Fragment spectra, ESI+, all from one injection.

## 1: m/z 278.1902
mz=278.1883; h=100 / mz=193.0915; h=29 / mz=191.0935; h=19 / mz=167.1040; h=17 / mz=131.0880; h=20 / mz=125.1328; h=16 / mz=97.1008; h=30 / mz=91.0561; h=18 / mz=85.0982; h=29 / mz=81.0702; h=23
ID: Fragments with one fitting formula: 125.1328 C9H17+, 97.1008 C7H13+, 81.0702 C6H9+. Formula: undetermined. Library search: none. Eluted at 4.5 min.

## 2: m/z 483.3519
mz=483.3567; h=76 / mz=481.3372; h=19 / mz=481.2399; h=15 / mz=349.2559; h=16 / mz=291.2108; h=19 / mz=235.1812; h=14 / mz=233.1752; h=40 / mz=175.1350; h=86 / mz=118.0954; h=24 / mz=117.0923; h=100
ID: [M+H]+ of C24H50O9, probably PPG (8), CC(O)COC(C)COC(C)COC(C)COC(C)COC(C)COC(C)COC(C)CO. Eluted at 4.4 min.

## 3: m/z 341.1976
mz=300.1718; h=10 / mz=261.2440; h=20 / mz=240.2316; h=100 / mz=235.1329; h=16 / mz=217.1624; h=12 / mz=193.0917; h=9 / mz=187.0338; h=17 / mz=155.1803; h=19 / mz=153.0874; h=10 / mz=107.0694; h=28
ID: Best ion formula, uncertain: C15H33O6S+. A better scan would help confirm this. Eluted at 5.1 min.

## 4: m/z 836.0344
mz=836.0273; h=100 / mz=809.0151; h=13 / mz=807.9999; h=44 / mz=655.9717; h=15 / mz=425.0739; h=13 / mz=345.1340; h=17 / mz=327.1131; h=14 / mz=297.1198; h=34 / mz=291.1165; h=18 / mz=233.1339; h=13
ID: Mass differences fit C6H12O6 to 655.9717. Formula: undetermined. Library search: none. Eluted at 4.8 min.

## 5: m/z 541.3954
mz=541.3879; h=39 / mz=407.2941; h=11 / mz=349.2601; h=10; id=C18H37O6+ / mz=291.2144; h=37 / mz=234.1762; h=14 / mz=233.1743; h=100; id=C12H25O4+ / mz=176.1341; h=13 / mz=175.1319; h=99; id=C9H19O3+ / mz=118.0952; h=19 / mz=117.0917; h=61; id=C6H13O2+
ID: [M+H]+ of C27H56O10, probably PPG (9), CC(O)COC(C)COC(C)COC(C)COC(C)COC(C)COC(C)COC(C)COC(C)CO. A better scan would help confirm this. Eluted at 4.8 min.
Chance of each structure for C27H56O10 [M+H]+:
0.78 PPG (9), CC(O)COC(C)COC(C)COC(C)COC(C)COC(C)COC(C)COC(C)COC(C)CO
0.22 none of these

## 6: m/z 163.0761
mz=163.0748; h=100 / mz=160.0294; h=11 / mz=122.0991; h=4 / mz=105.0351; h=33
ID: Ion formula C10H11O2+; adduct and structure open. A better scan would help confirm this. Eluted at 4.1 min.

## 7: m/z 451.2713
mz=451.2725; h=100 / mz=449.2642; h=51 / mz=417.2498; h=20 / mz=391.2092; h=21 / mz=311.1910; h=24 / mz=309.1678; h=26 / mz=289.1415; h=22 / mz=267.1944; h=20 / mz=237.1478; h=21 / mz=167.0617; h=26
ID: Best ion formula, uncertain: C21H40NO9+. What was isolated is the M+1 isotope of that ion. Eluted at 4.3 min.

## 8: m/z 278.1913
mz=278.1915; h=100; id=C20H24N+ precursor / mz=234.1367; h=4 / mz=233.1324; h=22; id=C18H17+ / mz=218.1088; h=3 / mz=193.1005; h=3; id=C15H13+ / mz=192.0924; h=3 / mz=191.0853; h=5; id=C15H11+ / mz=178.0801; h=4 / mz=117.0703; h=3; id=C9H9+ / mz=91.0548; h=4; id=C7H7+
ID: Ion formula C20H24N+; adduct and structure open. A better scan would help confirm this. Eluted at 4.2 min.

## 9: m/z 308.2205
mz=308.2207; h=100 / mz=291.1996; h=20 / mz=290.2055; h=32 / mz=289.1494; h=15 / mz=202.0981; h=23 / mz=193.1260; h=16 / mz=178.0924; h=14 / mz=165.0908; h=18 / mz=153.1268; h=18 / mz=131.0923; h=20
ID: Best ion formula, uncertain: C18H30NO3+. A better scan would help confirm this. Eluted at 3.9 min.

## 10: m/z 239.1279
mz=239.1271; h=5; id=C13H19O4+ precursor / mz=237.2195; h=3 / mz=219.0044; h=4 / mz=165.0669; h=4 / mz=164.0783; h=15 / mz=163.0760; h=100; id=C10H11O2+ / mz=151.1472; h=6; id=C11H19+ / mz=117.0937; h=6 / mz=109.1071; h=5 / mz=105.0361; h=14
ID: C13H19O4+; most likely C13H18O4 as [M+H]+. No structure assigned. Class: Benzene and substituted derivatives. A better scan would help confirm this. Eluted at 4.0 min.
Chance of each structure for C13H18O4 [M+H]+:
0.17 1-(2-hydroxypropoxy)propan-2-yl benzoate, CC(O)COCC(C)OC(=O)c1ccccc1
0.08 1-(1-hydroxypropan-2-yloxy)propan-2-yl benzoate, CC(CO)OCC(C)OC(=O)c1ccccc1
0.08 2-(2-hydroxypropoxy)propyl benzoate, CC(O)COC(C)COC(=O)c1ccccc1
0.05 3-(3-hydroxypropoxy)propyl benzoate, O=C(OCCCOCCCO)c1ccccc1
0.04 2-(1-hydroxypropan-2-yloxy)propyl benzoate, CC(CO)OC(C)COC(=O)c1ccccc1
0.58 none of these

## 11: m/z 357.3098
mz=357.3077; h=19 / mz=333.1455; h=4 / mz=255.2518; h=29 / mz=254.2472; h=100; id=C16H32NO+
ID: C20H41N2O3+; most likely C20H40N2O3 as [M+H]+. No structure assigned. A better scan would help confirm this. Eluted at 5.0 min.
Chance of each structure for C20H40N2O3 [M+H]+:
0.30 carboxymethyl-dimethyl-[3-(tridecanoylamino)propyl]azanium, CCCCCCCCCCCCC(=O)NCCC[N+](C)(C)CC(=O)[O-]
0.04 carboxymethyl-[4-(dodecylamino)-4-oxobutyl]-dimethylazanium, CCCCCCCCCCCCNC(=O)CCC[N+](C)(C)CC(=O)[O-]
0.66 none of these

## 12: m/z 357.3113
mz=351.1544; h=6 / mz=341.2607; h=3 / mz=255.2533; h=23 / mz=254.2487; h=100; id=C16H32NO+
ID: Ion formula C20H41N2O3+; adduct and structure open. A better scan would help confirm this. Eluted at 4.9 min.
Chance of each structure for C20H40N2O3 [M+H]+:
0.14 carboxymethyl-dimethyl-[3-(tridecanoylamino)propyl]azanium, CCCCCCCCCCCCC(=O)NCCC[N+](C)(C)CC(=O)[O-]
0.04 CCCCCCCCCCCCCC(=O)NCC[N+](C)(C)CC(=O)[O-] (in silico)
0.82 none of these

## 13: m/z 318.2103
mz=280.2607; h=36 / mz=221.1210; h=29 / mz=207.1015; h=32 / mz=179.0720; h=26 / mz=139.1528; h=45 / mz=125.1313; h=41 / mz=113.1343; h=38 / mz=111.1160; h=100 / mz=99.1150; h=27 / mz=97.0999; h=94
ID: Best ion formula, uncertain: C16H32NO3S+. A better scan would help confirm this. Eluted at 5.0 min.

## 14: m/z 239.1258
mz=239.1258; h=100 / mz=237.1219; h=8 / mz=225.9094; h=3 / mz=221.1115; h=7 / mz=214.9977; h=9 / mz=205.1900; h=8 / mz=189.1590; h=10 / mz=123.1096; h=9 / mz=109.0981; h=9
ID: Best ion formula, uncertain: C11H20NaO4+. A better scan would help confirm this. Eluted at 4.3 min.

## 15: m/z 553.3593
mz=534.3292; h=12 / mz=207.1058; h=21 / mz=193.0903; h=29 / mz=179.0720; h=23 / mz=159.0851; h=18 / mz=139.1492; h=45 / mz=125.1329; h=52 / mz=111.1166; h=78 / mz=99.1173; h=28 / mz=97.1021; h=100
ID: Fragments with one fitting formula: 139.1492 C10H19+, 125.1329 C9H17+, 111.1166 C8H15+, 99.1173 C7H15+, 97.1021 C7H13+. Formula: undetermined. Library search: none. Eluted at 5.1 min.

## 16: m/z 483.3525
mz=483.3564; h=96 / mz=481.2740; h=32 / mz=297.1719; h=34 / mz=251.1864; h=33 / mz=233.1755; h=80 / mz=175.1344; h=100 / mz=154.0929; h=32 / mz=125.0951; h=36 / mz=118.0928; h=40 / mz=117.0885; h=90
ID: [M+H]+ of C24H50O9; best candidate, uncertain: PPG (8), CC(O)COC(C)COC(C)COC(C)COC(C)COC(C)COC(C)COC(C)CO. Much of the strong signal is not assigned to this ion. Eluted at 4.4 min.

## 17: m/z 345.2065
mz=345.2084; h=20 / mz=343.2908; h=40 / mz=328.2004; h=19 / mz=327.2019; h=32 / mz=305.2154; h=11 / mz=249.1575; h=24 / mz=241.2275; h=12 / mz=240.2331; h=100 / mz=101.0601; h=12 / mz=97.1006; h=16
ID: Best ion formula, uncertain: C21H29O4+. Much of the strong signal is not assigned to this ion. Eluted at 5.1 min.

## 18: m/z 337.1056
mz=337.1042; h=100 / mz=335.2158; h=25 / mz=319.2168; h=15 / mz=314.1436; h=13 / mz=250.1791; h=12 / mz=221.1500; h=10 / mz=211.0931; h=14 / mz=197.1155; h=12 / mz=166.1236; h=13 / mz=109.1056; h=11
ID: Best ion formula, uncertain: C18H18NaO5+. Another ion of the same compound would help confirm this. Eluted at 4.4 min.

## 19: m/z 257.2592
mz=257.2598; h=100; id=C15H33N2O+ precursor / mz=239.1591; h=2 / mz=213.2044; h=6 / mz=212.2010; h=37; id=C13H26NO+
ID: [M+H]+ of C15H32N2O, probably N-[3-(dimethylamino)propyl]decanamide, CCCCCCCCCC(=O)NCCCN(C)C. A better scan would help confirm this. Eluted at 4.2 min.
Chance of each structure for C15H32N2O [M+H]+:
0.72 N-[3-(dimethylamino)propyl]decanamide, CCCCCCCCCC(=O)NCCCN(C)C
0.28 none of these

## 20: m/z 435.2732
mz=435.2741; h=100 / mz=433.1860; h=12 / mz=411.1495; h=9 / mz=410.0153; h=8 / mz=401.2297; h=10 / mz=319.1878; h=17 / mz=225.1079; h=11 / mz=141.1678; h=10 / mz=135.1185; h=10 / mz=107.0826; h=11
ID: Best ion formula, uncertain: C25H39O6+. A better scan would help confirm this. Eluted at 4.6 min.

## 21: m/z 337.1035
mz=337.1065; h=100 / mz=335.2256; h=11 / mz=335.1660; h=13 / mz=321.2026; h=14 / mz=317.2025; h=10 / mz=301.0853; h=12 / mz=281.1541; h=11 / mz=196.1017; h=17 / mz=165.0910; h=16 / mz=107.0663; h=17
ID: Best ion formula, uncertain: C18H18NaO5+. Another ion of the same compound would help confirm this. Eluted at 4.2 min.

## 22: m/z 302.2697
mz=302.2656; h=18 / mz=285.1830; h=12 / mz=284.2614; h=17; id=C17H34NO2+ / mz=267.2544; h=17 / mz=266.2503; h=100; id=C17H32NO+ / mz=264.2312; h=13 / mz=246.2228; h=10 / mz=236.2392; h=9; id=C16H30N+ / mz=235.2233; h=8 / mz=121.1001; h=8
ID: A weak lead: SPB 17:1;O3, C17H35NO3, [M+H]+. Eluted at 4.8 min.

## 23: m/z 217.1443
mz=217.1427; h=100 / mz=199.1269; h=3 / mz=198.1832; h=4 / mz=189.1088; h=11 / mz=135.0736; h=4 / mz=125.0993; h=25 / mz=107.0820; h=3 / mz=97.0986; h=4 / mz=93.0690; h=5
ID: Ion formula C11H21O4+; adduct and structure open. A better scan would help confirm this. Eluted at 4.3 min.

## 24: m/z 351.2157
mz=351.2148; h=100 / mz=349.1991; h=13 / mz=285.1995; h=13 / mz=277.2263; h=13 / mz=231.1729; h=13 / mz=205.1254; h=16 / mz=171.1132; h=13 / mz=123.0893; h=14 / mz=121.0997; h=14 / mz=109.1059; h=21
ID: Ion formula C20H31O5+; adduct and structure open. A better scan would help confirm this. Much of the strong signal is not assigned to this ion. Eluted at 3.9 min.

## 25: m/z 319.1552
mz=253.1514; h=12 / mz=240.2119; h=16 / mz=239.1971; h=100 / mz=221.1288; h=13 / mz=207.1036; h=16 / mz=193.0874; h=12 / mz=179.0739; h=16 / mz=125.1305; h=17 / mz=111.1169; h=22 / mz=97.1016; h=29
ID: Fragments with one fitting formula: 111.1169 C8H15+, 97.1016 C7H13+. Formula: undetermined. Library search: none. Eluted at 5.0 min.

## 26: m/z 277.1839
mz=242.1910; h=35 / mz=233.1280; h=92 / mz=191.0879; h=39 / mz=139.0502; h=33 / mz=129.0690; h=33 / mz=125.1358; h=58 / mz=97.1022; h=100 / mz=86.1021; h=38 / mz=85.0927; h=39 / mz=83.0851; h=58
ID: Best ion formula, uncertain: C14H29O3S+. A better scan would help confirm this. Much of the strong signal is not assigned to this ion. Eluted at 4.5 min.

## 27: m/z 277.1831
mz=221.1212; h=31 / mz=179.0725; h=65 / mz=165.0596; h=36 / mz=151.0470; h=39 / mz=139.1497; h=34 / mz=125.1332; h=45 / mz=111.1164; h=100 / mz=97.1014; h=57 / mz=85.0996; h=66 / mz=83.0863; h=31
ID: Best ion formula, uncertain: C14H29O3S+. A better scan would help confirm this. Eluted at 4.8 min.

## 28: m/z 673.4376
mz=609.3159; h=29 / mz=351.1428; h=36; id=C18H23O7+ / mz=333.1445; h=15 / mz=315.1320; h=17; id=C11H23O10+ / mz=303.2215; h=12 / mz=221.1372; h=13; id=C10H21O5+ / mz=177.1074; h=13 / mz=172.1427; h=18 / mz=171.1376; h=100; id=C10H19O2+ / mz=133.0831; h=17
ID: Best ion formula, uncertain: C32H65O14+. Eluted at 5.1 min.
Chance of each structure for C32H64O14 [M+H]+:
0.14 CCCCC(CC)C(=O)OCCOCCOCCOCCOCCOCCOCCOCCOCCOCCOOCCCCO
0.10 CCCCCCCC(=O)OCCOCCOCCOCCOCCOCCOCCOCCOCCOCCOCCOCCO
0.76 none of these

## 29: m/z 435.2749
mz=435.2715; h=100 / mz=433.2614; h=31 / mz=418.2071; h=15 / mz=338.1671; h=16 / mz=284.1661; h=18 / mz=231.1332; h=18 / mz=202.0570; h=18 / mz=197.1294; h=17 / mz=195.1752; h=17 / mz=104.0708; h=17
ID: Best ion formula, uncertain: C25H39O6+. A better scan would help confirm this. Much of the strong signal is not assigned to this ion. Eluted at 4.4 min.

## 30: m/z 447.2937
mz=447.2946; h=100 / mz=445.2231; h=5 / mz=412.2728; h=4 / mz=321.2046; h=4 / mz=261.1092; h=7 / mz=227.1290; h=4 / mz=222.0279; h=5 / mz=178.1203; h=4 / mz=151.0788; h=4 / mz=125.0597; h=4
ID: Best ion formula, uncertain: C21H44NaO8+. Another ion of the same compound would help confirm this. Eluted at 4.1 min.

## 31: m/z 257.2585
mz=257.2587; h=100; id=C15H33N2O+ precursor / mz=239.2392; h=1 / mz=213.2024; h=4 / mz=212.2012; h=30; id=C13H26NO+ / mz=167.1450; h=1
ID: C15H33N2O+; most likely C15H32N2O as [M+H]+. No structure assigned. A better scan would help confirm this. Eluted at 4.2 min.
Chance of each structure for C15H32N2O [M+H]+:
0.23 N-[3-(dimethylamino)propyl]decanamide, CCCCCCCCCC(=O)NCCCN(C)C
0.06 N-[2-(dimethylamino)ethyl]undecanamide, CCCCCCCCCCC(=O)NCCN(C)C
0.71 none of these

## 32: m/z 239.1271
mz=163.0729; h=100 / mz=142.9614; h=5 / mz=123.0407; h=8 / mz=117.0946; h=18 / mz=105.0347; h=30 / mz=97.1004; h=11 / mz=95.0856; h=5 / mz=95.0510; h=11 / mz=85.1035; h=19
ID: Ion formula C13H19O4+; adduct and structure open. A better scan would help confirm this. Much of the strong signal is not assigned to this ion. Eluted at 4.1 min.

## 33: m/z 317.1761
mz=317.1768; h=44; id=C19H25O4+ precursor / mz=300.1619; h=8 / mz=299.1654; h=100; id=C19H23O3+ / mz=281.2074; h=10 / mz=277.1815; h=20 / mz=234.1164; h=11 / mz=202.9983; h=8 / mz=197.0850; h=6 / mz=157.0507; h=10; id=C7H9O4+ / mz=111.1198; h=12
ID: C19H25O4+; most likely C19H24O4 as [M+H]+. No structure assigned. A better scan would help confirm this. Eluted at 4.8 min.
Chance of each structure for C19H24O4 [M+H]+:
0.25 C=C(C)C1CC(C)=CC1c1c(O)cc(CCC)c(C(=O)O)c1O
0.75 none of these

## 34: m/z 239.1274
mz=221.9326; h=7 / mz=163.0750; h=100; id=C10H11O2+ / mz=105.0331; h=6; id=C7H5O+ / mz=97.1014; h=19; id=C7H13+
ID: C13H19O4+; most likely C13H18O4 as [M+H]+. No structure assigned. Eluted at 4.0 min.

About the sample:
Species: Homo sapiens
MS platform: maXis
Preparation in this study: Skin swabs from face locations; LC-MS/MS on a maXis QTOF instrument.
Sample metadata: material: facial skin swab; time: day 14, 0 hours after use; treatment: Colgate facial cleanser
Data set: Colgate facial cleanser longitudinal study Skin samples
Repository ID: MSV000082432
